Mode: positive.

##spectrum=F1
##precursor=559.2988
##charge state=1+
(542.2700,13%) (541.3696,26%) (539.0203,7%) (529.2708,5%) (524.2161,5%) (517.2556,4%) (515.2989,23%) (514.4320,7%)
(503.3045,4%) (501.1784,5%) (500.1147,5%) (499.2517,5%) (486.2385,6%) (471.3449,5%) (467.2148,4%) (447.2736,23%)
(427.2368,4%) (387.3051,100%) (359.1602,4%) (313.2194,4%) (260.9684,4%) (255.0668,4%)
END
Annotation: Tentative composition C28H48O9P+. A better scan would help confirm this. RT 13.3 min.

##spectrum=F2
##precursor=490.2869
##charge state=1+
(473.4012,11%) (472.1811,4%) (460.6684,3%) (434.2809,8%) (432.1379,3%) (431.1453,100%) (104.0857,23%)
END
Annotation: Composition C22H46NNaO7P+; not identified further. A better scan would help confirm this. Much of the strong signal is not assigned to this ion. RT 13.4 min.

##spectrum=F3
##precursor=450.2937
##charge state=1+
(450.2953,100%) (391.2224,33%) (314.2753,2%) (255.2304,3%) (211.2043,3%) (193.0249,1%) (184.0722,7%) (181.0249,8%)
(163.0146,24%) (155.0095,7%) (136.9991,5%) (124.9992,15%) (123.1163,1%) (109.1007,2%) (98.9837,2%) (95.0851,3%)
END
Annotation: Tentatively the lipid LPC 14:0 (C22H46NO7P, [M+H-H2O]+). RT 13.4 min.
Fragment ions: 450.2953: C22H45NO6P+ (precursor) | 391.2224: C19H36O6P+ | 255.2304: C16H31O2+ | 211.2043: C14H27O+ | 184.0722: C5H15NO4P+ | 181.0249: C5H10O5P+ | 163.0146: C5H8O4P+ | 155.0095: C3H8O5P+ | 136.9991: C3H6O4P+ | 124.9992: C2H6O4P+ | 109.1007: C8H13+ | 98.9837: H4O4P+ | 95.0851: C7H11+

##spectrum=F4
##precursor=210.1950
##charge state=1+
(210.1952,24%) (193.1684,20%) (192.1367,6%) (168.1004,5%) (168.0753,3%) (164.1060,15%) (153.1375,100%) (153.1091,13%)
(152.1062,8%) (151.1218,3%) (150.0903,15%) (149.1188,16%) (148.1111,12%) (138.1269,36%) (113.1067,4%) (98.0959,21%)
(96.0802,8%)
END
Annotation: Likely formula C12H23N3 ([M+H]+, ion C12H24N3+). RT 13.7 min.
Fragment ions: 210.1952: C12H24N3+ (precursor) | 193.1684: C12H21N2+ | 153.1375: C9H17N2+ | 149.1188: C10H15N+• | 138.1269: C9H16N+ | 113.1067: C6H13N2+ | 98.0959: C6H12N+ | 96.0802: C6H10N+

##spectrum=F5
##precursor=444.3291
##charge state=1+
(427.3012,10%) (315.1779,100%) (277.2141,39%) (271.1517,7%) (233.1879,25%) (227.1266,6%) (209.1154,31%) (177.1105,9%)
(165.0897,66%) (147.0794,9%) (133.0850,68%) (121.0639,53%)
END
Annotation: Likely CC(C)(C)CC(C)(C)c1ccc(OCCOCCOCCOCCOCCO)cc1 (C24H42O6, [M+NH4]+). RT 13.8 min.
Chance of each structure for C24H42O6 [M+NH4]+: CC(C)(C)CC(C)(C)c1ccc(OCCOCCOCCOCCOCCO)cc1 71% | CCCCCC(C)(C)c1ccc(OCCOCCOCCOCCOCCO)cc1 4% | not listed 25%
Fragment ions: 427.3012: C24H43O6+ | 315.1779: C16H27O6+ (piece *c1ccc(OCCOCCOCCOCCOCCO)cc1) | 271.1517: C14H23O5+ | 233.1879: C16H25O+ (piece *CCOc1ccc(C(C)(C)CC(C)(C)C)cc1) | 227.1266: C12H19O4+ | 209.1154: C12H17O3+ | 165.0897: C10H13O2+ | 147.0794: C10H11O+ | 121.0639: C8H9O+

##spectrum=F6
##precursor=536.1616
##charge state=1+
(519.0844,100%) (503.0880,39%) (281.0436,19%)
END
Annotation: Reads as siloxane background ion. A better scan would help confirm this. RT 13.8 min.

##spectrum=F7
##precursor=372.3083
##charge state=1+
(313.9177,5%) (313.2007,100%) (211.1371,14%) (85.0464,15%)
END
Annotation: Tentative composition C21H42NO4+. A better scan would help confirm this. Much of the strong signal is not assigned to this ion. RT 13.8 min.

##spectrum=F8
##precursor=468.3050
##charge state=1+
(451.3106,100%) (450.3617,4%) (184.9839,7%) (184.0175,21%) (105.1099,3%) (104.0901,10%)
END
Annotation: Tentative composition C22H47NO7P+. A better scan would help confirm this. Much of the strong signal is not assigned to this ion. RT 14.0 min.

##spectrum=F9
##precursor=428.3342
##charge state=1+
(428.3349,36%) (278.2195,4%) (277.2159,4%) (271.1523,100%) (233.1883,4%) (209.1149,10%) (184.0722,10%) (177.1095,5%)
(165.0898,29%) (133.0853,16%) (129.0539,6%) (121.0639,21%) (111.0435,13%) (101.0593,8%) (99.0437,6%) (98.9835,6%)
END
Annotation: Likely formula C24H42O5 ([M+NH4]+, ion C24H46NO5+). A better scan would help confirm this. RT 14.0 min.
Chance of each structure for C24H42O5 [M+NH4]+: CCOCCOCCOCCOCCOc1ccc(C(C)(C)CC(C)(C)C)cc1 30% | not listed 70%
Fragment ions: 428.3349: C24H46NO5+ (precursor) | 271.1523: C14H23O5+ | 233.1883: C16H25O+ | 184.0722: C9H12O4+• | 165.0898: C10H13O2+ | 129.0539: C6H9O3+ | 121.0639: C8H9O+ | 111.0435: C6H7O2+ | 101.0593: C5H9O2+ | 99.0437: C5H7O2+

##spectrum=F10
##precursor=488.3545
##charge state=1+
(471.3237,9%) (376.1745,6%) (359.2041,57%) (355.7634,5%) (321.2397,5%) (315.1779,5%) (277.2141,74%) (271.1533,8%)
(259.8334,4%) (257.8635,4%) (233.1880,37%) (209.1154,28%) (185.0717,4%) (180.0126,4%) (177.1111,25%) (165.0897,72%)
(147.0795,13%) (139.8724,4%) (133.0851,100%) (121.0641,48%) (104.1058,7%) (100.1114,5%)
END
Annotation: Likely CC(C)(C)CC(C)(C)c1ccc(OCCOCCOCCOCCOCCOCCO)cc1 (C26H46O7, [M+NH4]+). Likely class: Benzene and substituted derivatives. RT 14.0 min.
Chance of each structure for C26H46O7 [M+NH4]+: CC(C)(C)CC(C)(C)c1ccc(OCCOCCOCCOCCOCCOCCO)cc1 72% | not listed 28%
Fragment ions: 359.2041: C18H31O7+ (piece *c1ccc(OCCOCCOCCOCCOCCOCCO)cc1) | 315.1779: C16H27O6+ | 271.1533: C14H23O5+ | 233.1880: C16H25O+ (piece *CCOc1ccc(C(C)(C)CC(C)(C)C)cc1) | 209.1154: C12H17O3+ | 165.0897: C10H13O2+ | 147.0795: C10H11O+ | 121.0641: C8H9O+

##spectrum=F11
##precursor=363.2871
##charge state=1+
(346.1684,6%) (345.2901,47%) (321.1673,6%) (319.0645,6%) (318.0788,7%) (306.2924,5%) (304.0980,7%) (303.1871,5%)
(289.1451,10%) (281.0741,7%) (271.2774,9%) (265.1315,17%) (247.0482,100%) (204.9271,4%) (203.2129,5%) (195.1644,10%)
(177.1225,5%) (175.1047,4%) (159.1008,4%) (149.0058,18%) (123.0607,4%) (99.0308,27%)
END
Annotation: Composition C23H39O3+; not identified further. A better scan would help confirm this. Much of the strong signal is not assigned to this ion. RT 14.2 min.

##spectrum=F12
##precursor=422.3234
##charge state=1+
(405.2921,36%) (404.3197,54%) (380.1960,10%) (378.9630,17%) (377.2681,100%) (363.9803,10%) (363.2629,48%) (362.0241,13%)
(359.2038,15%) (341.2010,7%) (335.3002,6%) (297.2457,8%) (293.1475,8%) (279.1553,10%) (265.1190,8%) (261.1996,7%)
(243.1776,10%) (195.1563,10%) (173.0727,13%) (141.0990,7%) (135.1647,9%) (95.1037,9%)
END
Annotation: Composition C25H44NO4+; not identified further. A better scan would help confirm this. RT 14.2 min.

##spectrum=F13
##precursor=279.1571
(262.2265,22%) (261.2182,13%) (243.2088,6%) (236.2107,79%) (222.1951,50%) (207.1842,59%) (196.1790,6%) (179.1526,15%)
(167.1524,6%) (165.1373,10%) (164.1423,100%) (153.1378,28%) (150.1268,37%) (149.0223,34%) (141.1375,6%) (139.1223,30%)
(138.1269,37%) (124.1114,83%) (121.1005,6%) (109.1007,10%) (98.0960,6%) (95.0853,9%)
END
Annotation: Tentative composition C16H23O4+. RT 14.2 min.

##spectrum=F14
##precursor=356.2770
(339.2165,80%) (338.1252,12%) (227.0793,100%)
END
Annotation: Composition C20H38NO4+; not identified further. A better scan would help confirm this. Much of the strong signal is not assigned to this ion. RT 14.3 min.

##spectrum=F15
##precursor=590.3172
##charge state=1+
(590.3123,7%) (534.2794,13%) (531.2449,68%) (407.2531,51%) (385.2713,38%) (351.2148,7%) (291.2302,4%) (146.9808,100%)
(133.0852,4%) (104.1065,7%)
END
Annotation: Probably LPC 22:6, C30H50NO7P, as [M+Na]+. RT 14.4 min.
Fragment ions: 590.3123: C30H50NNaO7P+ (precursor) | 531.2449: C27H41NaO7P+ | 385.2713: C25H37O3+ | 146.9808: C2H5NaO4P+ | 104.1065: C5H14NO+

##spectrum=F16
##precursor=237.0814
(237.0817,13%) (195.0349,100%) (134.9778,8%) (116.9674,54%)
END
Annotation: Probably not a sample metabolite as such: calcium adduct ion, CaC8H21O3S+. RT 14.4 min.

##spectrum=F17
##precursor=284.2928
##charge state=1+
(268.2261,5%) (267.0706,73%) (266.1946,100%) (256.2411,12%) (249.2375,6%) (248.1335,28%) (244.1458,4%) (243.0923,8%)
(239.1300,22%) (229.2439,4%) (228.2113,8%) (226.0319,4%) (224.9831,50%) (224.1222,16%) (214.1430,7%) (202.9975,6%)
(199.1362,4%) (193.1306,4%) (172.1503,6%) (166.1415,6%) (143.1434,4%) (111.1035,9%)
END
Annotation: Tentative composition C18H38NO+. Much of the strong signal is not assigned to this ion. RT 14.4 min.

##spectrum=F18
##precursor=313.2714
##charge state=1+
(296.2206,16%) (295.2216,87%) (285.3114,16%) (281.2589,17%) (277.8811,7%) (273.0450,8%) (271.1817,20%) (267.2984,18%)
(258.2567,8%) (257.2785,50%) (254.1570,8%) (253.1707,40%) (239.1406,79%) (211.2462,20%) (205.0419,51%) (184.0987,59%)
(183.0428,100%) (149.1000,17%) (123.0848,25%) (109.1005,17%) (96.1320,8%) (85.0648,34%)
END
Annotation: Tentative composition C19H37O3+. Much of the strong signal is not assigned to this ion. RT 14.4 min.

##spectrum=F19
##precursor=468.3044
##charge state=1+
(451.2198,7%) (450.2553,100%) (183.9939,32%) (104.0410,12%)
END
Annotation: Composition C22H47NO7P+; not identified further. A better scan would help confirm this. Much of the strong signal is not assigned to this ion. RT 14.5 min.

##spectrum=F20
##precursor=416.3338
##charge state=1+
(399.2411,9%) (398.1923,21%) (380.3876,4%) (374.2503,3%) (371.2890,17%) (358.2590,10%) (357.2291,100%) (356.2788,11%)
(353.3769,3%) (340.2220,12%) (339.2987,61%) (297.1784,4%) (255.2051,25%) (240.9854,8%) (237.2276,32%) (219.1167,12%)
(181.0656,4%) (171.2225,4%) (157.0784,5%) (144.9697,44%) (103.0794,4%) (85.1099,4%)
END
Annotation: Tentative composition C23H46NO5+. A better scan would help confirm this. RT 14.5 min.

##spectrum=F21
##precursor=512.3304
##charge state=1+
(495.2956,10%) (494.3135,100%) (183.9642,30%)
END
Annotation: Composition C24H51NO8P+; not identified further. A better scan would help confirm this. RT 14.5 min.

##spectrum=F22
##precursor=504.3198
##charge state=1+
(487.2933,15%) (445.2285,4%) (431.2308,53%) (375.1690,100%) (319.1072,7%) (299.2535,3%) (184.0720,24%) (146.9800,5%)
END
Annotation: Tentative composition C29H47NO4P+. RT 14.7 min.
Fragment ions: 487.2933: C29H44O4P+ | 431.2308: C25H36O4P+ | 375.1690: C21H28O4P+ | 319.1072: C17H20O4P+ | 184.0720: C5H15NO4P+

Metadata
Sample origin: Mus musculus
Study design: Lipidomics of mouse lungs during normal postnatal development, comparing post-natal day 7, day 14 and adult animals. Lipid fractions from a modified Folch extraction were analysed by LC-MS/MS.
Method: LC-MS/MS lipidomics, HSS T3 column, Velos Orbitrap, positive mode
Material: lung
Strain: C57BL/6J
Title: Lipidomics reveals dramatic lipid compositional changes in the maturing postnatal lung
